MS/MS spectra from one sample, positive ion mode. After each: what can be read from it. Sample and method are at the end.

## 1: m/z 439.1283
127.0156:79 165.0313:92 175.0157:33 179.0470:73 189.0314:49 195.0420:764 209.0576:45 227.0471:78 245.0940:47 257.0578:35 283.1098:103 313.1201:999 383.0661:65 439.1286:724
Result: Ranked ion formulas (unconfirmed): C17H29O9P2+ (score 0.45, explains 100%); C22H25NaO6P+ (score 0.23, explains 100%). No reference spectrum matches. Observed at 4.4 min.

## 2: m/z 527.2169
101.0597:39 127.0156:645[C2H8O4P+] 179.0470:108[C6H12O4P+] 189.0314:208[C7H10O4P+] 197.0577:173[C6H14O5P+] 227.0683:999[C7H16O6P+] 241.0628:238[C11H14O4P+] 245.0940:519[C11H18O4P+] 301.1569:38 401.2091:902[C20H34O6P+]
Result: Likely formula C22H40O10P2 ([M+H]+, ion C22H41O10P2+). Estimated probability 0.81. Observed at 4.5 min.
Possible structures for C22H40O10P2 [M+H]+ (probability): COP(=O)(OC)OCC(CO)(CO)COP(=O)(OC)Oc1ccc(C(C)(C)C)cc1C(C)(C)C (in silico) (14%); other (86%)

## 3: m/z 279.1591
95.0855:84[C7H11+] 99.0802:40 109.1013:100[C8H13+] 123.1166:69[C9H15+] 135.1172:44[C10H15+] 137.1321:49[C10H17+] 147.1166:85[C11H15+] 149.0235:999[C8H5O3+] 163.1478:32 165.1272:66[C11H17O+] 173.1330:33 243.2110:58 260.8622:49 261.2214:93
Result: Likely formula C16H22O4 ([M+H]+, ion C16H23O4+). Likely class: Benzene and substituted derivatives. Estimated probability 0.94. Observed at 5.0 min.
Possible structures for C16H22O4 [M+H]+ (probability): Dibutyl phthalate, CCCCOC(=O)c1ccccc1C(=O)OCCCC (30%); Diisobutyl phthalate, CC(C)COC(=O)c1ccccc1C(=O)OCC(C)C (7%); MEHP, CCCCC(CC)COC(=O)c1ccccc1C(=O)O (5%); other (58%)

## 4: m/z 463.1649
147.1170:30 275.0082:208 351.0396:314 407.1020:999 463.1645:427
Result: Mass differences fit C4H8 to 407.1020. Ranked ion formulas (unconfirmed): C20H33O8P2+ (score 0.18, explains 100%). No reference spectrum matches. Observed at 4.5 min.

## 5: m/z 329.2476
98.9840:28 117.0687:23 131.0858:27[C10H11+] 145.1012:26[C11H13+] 159.1169:23[C12H15+] 173.1329:26[C13H17+] 187.1485:23[C14H19+] 201.1640:22[C15H21+] 268.2636:106 269.2267:21[C20H29+ loss of C2H4O2] 287.2209:22 293.2267:21[C22H29+ loss of 2 H2O] 311.2367:43[C22H31O+ loss of H2O] 329.2477:999[C22H33O2+ (precursor)]
Result: The ion is C22H33O2+. Estimated probability 1.00. Observed at 5.3 min.

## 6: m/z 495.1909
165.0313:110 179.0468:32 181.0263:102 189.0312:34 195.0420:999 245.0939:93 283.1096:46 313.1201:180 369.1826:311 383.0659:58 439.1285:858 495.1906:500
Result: Mass differences fit C4H8 to 439.1285. Ranked ion formulas (unconfirmed): C21H37O9P2+ (score 0.84, explains 98%). Top candidate: [M+H]+ of C21H36O9P2. Assuming C21H37O9P2+: peaks explained: 439.1285 C17H29O9P2+, 383.0659 C13H21O9P2+, 369.1826 C19H30O5P+, 313.1201 C15H22O5P+, 283.1096 C14H20O4P+, 245.0939 C11H18O4P+, 195.0420 C6H12O5P+, 181.0263 C5H10O5P+, 165.0313 C5H10O4P+. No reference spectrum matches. Observed at 5.2 min.

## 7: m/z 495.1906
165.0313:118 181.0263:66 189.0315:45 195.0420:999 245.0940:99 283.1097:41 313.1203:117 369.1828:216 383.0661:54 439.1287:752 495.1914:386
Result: Mass differences fit C4H8 to 439.1287. Ranked ion formulas (unconfirmed): C21H37O9P2+ (score 0.86, explains 100%). Top candidate: [M+H]+ of C21H36O9P2. Assuming C21H37O9P2+: fragments: 439.1287 C17H29O9P2+, 383.0661 C13H21O9P2+, 369.1828 C19H30O5P+, 313.1203 C15H22O5P+, 283.1097 C14H20O4P+, 245.0940 C11H18O4P+, 195.0420 C6H12O5P+, 189.0315 C7H10O4P+, 181.0263 C5H10O5P+, 165.0313 C5H10O4P+. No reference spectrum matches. Observed at 4.6 min.

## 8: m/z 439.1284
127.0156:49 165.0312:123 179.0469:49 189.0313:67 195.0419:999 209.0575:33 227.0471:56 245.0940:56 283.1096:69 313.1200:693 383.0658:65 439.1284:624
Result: Ranked ion formulas (unconfirmed): C17H29O9P2+ (score 0.39, explains 100%); C22H25NaO6P+ (score 0.22, explains 100%). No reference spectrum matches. Observed at 4.5 min.

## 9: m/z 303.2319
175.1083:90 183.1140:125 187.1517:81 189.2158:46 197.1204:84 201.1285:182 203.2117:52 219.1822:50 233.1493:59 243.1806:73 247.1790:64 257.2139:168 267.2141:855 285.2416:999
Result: Best ion formula, uncertain: C20H31O2+. Much of the strong signal is not assigned to this ion. Observed at 5.0 min.

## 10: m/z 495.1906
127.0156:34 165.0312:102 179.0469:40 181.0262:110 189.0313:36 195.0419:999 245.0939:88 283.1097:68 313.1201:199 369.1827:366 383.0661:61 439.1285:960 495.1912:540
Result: Mass differences fit C4H8 to 439.1285. Ranked ion formulas (unconfirmed): C21H37O9P2+ (score 0.82, explains 100%). Top candidate: [M+H]+ of C21H36O9P2. Assuming C21H37O9P2+: fragment formulas: 439.1285 C17H29O9P2+, 383.0661 C13H21O9P2+, 369.1827 C19H30O5P+, 313.1201 C15H22O5P+, 283.1097 C14H20O4P+, 245.0939 C11H18O4P+, 195.0419 C6H12O5P+, 181.0262 C5H10O5P+, 165.0312 C5H10O4P+. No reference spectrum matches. Observed at 4.5 min.

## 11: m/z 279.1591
95.0853:65[C7H11+] 109.1009:71[C8H13+] 121.1010:35 123.1168:48[C9H15+] 137.1321:46[C10H17+] 149.0235:999[C8H5O3+] 243.2099:33 260.8618:32 261.2210:88
Result: Likely formula C16H22O4 ([M+H]+, ion C16H23O4+). Likely class: Benzene and substituted derivatives. Estimated probability 0.96. Observed at 5.2 min.
Possible structures for C16H22O4 [M+H]+ (probability): Dibutyl phthalate, CCCCOC(=O)c1ccccc1C(=O)OCCCC (30%); Diisobutyl phthalate, CC(C)COC(=O)c1ccccc1C(=O)OCC(C)C (7%); MEHP, CCCCC(CC)COC(=O)c1ccccc1C(=O)O (5%); other (58%)

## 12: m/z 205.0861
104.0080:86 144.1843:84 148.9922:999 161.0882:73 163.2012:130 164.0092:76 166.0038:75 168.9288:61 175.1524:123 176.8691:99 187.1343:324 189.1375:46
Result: Best ion formula, uncertain: C12H13O3+. A better scan would help confirm this. Much of the strong signal is not assigned to this ion. Observed at 5.3 min.

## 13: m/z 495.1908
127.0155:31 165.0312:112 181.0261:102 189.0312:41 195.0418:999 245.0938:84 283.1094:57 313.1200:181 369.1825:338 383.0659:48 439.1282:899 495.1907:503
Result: Mass differences fit C4H8 to 439.1282. Ranked ion formulas (unconfirmed): C21H37O9P2+ (score 0.82, explains 95%). Top candidate: [M+H]+ of C21H36O9P2. Assuming C21H37O9P2+: assigned ions: 439.1282 C17H29O9P2+, 383.0659 C13H21O9P2+, 369.1825 C19H30O5P+, 313.1200 C15H22O5P+, 283.1094 C14H20O4P+, 245.0938 C11H18O4P+, 195.0418 C6H12O5P+, 189.0312 C7H10O4P+, 181.0261 C5H10O5P+, 165.0312 C5H10O4P+. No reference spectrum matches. Observed at 5.0 min.

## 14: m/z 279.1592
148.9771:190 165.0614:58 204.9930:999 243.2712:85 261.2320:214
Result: The ion is C16H23O4+. A better scan would help confirm this. Much of the strong signal is not assigned to this ion. Observed at 4.9 min.

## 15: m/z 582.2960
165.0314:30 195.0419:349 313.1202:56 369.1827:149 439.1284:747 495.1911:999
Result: Ranked ion formulas (unconfirmed): C26H50NO9P2+ (score 0.16, explains 97%). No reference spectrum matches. Observed at 4.5 min.

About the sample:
Species: Homo sapiens
MS platform: LTQ Velos ETD
This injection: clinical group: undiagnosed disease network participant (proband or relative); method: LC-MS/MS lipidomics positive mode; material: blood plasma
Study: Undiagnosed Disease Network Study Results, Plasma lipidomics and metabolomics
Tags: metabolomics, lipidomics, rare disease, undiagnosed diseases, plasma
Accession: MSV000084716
